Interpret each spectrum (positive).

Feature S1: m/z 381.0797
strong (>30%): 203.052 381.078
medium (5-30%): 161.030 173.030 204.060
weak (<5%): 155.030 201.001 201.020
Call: Composition C15H18NaO10+; not identified further. A better scan would help confirm this. Estimated probability 0.92. Retention 15 s.

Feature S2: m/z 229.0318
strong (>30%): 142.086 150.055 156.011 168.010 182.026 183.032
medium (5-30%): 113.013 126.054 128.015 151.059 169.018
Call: Composition C7H10NaO7+; not identified further. Another ion of the same compound would help confirm this. Much of the strong signal is not assigned to this ion. Retention 26 s.

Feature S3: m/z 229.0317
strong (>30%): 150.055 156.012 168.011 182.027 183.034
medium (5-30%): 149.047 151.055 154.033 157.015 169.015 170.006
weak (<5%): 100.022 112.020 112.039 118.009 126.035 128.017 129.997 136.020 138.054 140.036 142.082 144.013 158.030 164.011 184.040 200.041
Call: Composition C7H10NaO7+; not identified further. Another ion of the same compound would help confirm this. Much of the strong signal is not assigned to this ion. Retention 28 s.

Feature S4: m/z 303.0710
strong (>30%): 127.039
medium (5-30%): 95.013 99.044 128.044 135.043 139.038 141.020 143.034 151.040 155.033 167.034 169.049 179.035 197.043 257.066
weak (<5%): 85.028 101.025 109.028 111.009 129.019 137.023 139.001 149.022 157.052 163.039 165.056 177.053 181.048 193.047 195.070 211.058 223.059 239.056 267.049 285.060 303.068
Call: Losses from the precursor: C6H8O6 to 127.039. Assigned ions: 169.049 C8H9O4+, 155.033 C7H7O4+, 143.034 C6H7O4+, 127.039 C6H7O3+. Tentative composition C12H15O9+. Estimated probability 0.67. Retention 29 s.
Candidates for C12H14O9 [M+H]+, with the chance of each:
  O=C(O)C1OC(Oc2cc(O)cc(O)c2)C(O)C(O)C1O, p=0.20
  something else, p=0.80

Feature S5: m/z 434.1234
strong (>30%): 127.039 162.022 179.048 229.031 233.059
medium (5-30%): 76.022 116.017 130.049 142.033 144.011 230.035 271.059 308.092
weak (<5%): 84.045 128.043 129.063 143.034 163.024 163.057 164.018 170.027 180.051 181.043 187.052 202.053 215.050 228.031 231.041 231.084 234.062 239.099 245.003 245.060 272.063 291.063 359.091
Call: Assigned ions: 229.031 C13H9O2S+, 162.022 C5H8NO3S+, 144.011 C5H6NO2S+, 127.039 C6H7O3+. Ion C16H24N3O9S+, likely [M+H]+ of C16H23N3O9S; structure open. Class: Carboxylic acids and derivatives. Estimated probability 0.89. Retention 30 s.

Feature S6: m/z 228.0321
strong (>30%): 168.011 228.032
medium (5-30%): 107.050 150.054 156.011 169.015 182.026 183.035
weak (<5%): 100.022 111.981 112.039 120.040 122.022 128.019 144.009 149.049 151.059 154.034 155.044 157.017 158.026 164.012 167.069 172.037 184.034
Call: Losses from the precursor: CH2O2 to 182.026, C2H4O2 to 168.011. Tentative composition C9H10NO4S+. This spectrum alone may not be enough to confirm it. Estimated probability 0.76. Retention 34 s.
Candidates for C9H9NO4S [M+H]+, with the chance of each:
  O=C(O)C1CSc2cc(O)c(O)cc2N1 (in silico), p=0.13
  something else, p=0.87

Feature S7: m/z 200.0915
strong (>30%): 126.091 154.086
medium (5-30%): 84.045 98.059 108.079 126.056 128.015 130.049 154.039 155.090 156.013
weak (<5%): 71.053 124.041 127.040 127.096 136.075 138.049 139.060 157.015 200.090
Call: Losses from the precursor: CH2O2 to 154.086, C2H2O3 to 126.091. Composition C9H14NO4+; not identified further. A better scan would help confirm this. Estimated probability 0.97. Retention 35 s.

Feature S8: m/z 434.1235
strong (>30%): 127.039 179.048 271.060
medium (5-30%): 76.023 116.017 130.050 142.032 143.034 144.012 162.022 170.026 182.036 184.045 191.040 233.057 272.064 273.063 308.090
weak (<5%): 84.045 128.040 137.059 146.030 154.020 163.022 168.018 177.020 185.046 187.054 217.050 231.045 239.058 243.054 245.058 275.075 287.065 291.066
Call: Ion C16H24N3O9S+, likely [M+H]+ of C16H23N3O9S; structure open. Class: Carboxylic acids and derivatives. A better scan would help confirm this. Estimated probability 0.88. Retention 38 s.

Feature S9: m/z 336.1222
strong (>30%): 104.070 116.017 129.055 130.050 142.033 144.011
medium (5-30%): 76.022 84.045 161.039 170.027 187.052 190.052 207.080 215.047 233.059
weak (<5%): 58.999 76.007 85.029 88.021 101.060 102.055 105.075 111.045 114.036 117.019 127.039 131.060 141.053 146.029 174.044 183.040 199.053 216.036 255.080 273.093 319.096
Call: Losses from the precursor: C5H7NO3 to 207.080. Main product ions: 144.011 C5H6NO2S+, 129.055 C6H9O3+. [M+H]+ of C12H21N3O6S; probably Glutathione ethyl ester, CCOC(=O)CNC(=O)C(CS)NC(=O)CCC(N)C(=O)O or a near isomer. Class: Carboxylic acids and derivatives. Estimated probability 0.76. Retention 43 s.
Candidates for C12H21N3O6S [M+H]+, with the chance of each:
  Glutathione ethyl ester, CCOC(=O)CNC(=O)C(CS)NC(=O)CCC(N)C(=O)O, p=0.76
  something else, p=0.24

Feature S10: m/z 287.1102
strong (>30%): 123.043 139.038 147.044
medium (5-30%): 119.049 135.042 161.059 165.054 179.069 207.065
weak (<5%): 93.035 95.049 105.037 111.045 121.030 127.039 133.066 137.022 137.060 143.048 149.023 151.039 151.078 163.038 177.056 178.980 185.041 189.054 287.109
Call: Ranked ion formulas (unconfirmed): C11H20NaO7+ (score 0.40, explains 70%). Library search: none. Retention 104 s.

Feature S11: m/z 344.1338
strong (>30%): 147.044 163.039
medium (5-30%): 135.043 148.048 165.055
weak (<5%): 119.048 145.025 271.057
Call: Main product ions: 163.039 C9H7O3+, 147.044 C9H7O2+. [M+NH4]+ of C15H18O8; a weak lead is Coumaroyl Hexoside, O=C(C=Cc1ccc(O)cc1)OC1OC(CO)C(O)C(O)C1O or something close to it. Class: Cinnamic acids and derivatives. Estimated probability 0.56. Retention 116 s.
Candidates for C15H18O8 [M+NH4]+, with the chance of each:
  Coumaroyl Hexoside, O=C(C=Cc1ccc(O)cc1)OC1OC(CO)C(O)C(O)C1O, p=0.56
  O=C(C=Cc1ccccc1O)OC1OC(CO)C(O)C(O)C1O, p=0.05
  O=C(C=Cc1ccc(O)cc1)OCC1OC(O)C(O)C(O)C1O, p=0.04
  O=C(O)C=Cc1ccc(OC2OC(CO)C(O)C(O)C2O)cc1, p=0.04
  something else, p=0.31

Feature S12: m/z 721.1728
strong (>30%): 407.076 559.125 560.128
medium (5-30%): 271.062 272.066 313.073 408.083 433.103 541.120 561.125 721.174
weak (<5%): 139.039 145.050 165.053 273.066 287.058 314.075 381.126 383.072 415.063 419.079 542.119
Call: [M]+ of C36H33O16; a weak lead is Catechin(4alpha->8)pelargonidin 3-O-beta-glucopyranoside, OCC1OC(Oc2cc3c(O)cc(O)c(C4c5c(O)cc(O)cc5OC(c5ccc(O)c(O)c5)C4O)c3[o+]c2-c2ccc(O)cc2)C(O)C(O)C1O or something close to it. Estimated probability 0.51. Retention 147 s.
Candidates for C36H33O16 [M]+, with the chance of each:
  Catechin(4alpha->8)pelargonidin 3-O-beta-glucopyranoside, OCC1OC(Oc2cc3c(O)cc(O)c(C4c5c(O)cc(O)cc5OC(c5ccc(O)c(O)c5)C4O)c3[o+]c2-c2ccc(O)cc2)C(O)C(O)C1O, p=0.33
  OCC1OC(Oc2c(-c3ccc(O)cc3)[o+]c3cc(O)cc(O)c3c2-c2c(O)cc(O)c3c2OC(c2ccc(O)c(O)c2)C(O)C3)C(O)C(O)C1O, p=0.09
  OCC1OC(Oc2cc3c(O)cc(O)c(C4c5c(O)cc(O)cc5OC(c5ccc(O)cc5)C4O)c3[o+]c2-c2ccc(O)c(O)c2)C(O)C(O)C1O, p=0.09
  something else, p=0.49

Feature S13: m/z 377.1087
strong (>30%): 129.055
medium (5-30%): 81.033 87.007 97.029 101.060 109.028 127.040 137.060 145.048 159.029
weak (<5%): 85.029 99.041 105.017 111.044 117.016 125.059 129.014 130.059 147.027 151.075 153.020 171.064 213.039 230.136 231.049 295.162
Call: Fragments: 159.029 C6H7O5+, 137.060 C8H9O2+, 129.055 C6H9O3+, 127.040 C6H7O3+, 109.028 C6H5O2+, 101.060 C5H9O2+. [M+H]+ of C15H20O11; a weak lead is Furaneol 4-(6-malonylglucoside), CC1=C(OC2OC(COC(=O)CC(=O)O)C(O)C(O)C2O)C(=O)C(C)O1 or something close to it. Estimated probability 0.53. Retention 154 s.
Candidates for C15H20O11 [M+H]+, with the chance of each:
  Furaneol 4-(6-malonylglucoside), CC1=C(OC2OC(COC(=O)CC(=O)O)C(O)C(O)C2O)C(=O)C(C)O1, p=0.53
  CC1=C(OC2OC(COC(=O)CC(=O)O)C(O)C(O)C2O)OC(C)C1=O, p=0.05
  something else, p=0.42

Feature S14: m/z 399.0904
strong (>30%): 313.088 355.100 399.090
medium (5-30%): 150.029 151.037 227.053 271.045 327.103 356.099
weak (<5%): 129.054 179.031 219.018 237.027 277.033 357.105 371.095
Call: Losses from the precursor: CO2 to 355.100. Peaks explained: 371.095 C14H20NaO10+, 355.100 C14H20NaO9+, 313.088 C12H18NaO8+, 271.045 C11H11O8+, 227.053 C8H12NaO6+, 151.037 C6H8NaO3+. [M+Na]+ of C15H20O11; a weak lead is Furaneol 4-(6-malonylglucoside), CC1=C(OC2OC(COC(=O)CC(=O)O)C(O)C(O)C2O)C(=O)C(C)O1 or something close to it. Estimated probability 0.56. Retention 155 s.
Candidates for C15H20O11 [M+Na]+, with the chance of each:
  Furaneol 4-(6-malonylglucoside), CC1=C(OC2OC(COC(=O)CC(=O)O)C(O)C(O)C2O)C(=O)C(C)O1, p=0.56
  CC1=C(OC2OC(COC(=O)CC(=O)O)C(O)C(O)C2O)OC(C)C1=O, p=0.09
  something else, p=0.35

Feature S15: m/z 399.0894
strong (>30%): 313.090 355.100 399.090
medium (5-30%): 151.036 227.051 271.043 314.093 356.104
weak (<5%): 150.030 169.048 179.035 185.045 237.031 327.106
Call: Losses from the precursor: CO2 to 355.100, C3H2O3 to 313.090. Peaks explained: 355.100 C14H20NaO9+, 313.090 C12H18NaO8+, 271.043 C9H12NaO8+, 151.036 C6H8NaO3+. [M+Na]+ of C15H20O11; a weak lead is Furaneol 4-(6-malonylglucoside), CC1=C(OC2OC(COC(=O)CC(=O)O)C(O)C(O)C2O)C(=O)C(C)O1 or something close to it. Estimated probability 0.56. Retention 155 s.
Candidates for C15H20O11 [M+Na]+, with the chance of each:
  Furaneol 4-(6-malonylglucoside), CC1=C(OC2OC(COC(=O)CC(=O)O)C(O)C(O)C2O)C(=O)C(C)O1, p=0.56
  CC1=C(OC2OC(COC(=O)CC(=O)O)C(O)C(O)C2O)OC(C)C1=O, p=0.09
  something else, p=0.35

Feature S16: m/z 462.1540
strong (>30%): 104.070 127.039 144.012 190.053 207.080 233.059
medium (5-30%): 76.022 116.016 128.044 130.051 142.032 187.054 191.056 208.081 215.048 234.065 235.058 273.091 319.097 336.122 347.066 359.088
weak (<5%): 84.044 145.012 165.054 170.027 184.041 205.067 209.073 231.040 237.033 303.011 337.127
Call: Tentative composition C18H28N3O9S+. Another ion of the same compound would help confirm this. Estimated probability 0.66. Retention 156 s.

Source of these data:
Source given for the study: food metagenome
Instrument: maXis
Study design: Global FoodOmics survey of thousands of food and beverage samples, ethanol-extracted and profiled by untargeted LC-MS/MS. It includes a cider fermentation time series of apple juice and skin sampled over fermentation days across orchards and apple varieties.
Sample metadata: method: C18 reverse phase, positive ESI, maXis Impact HD; material: food
Title: GFOP - Food - Plate1-26;28
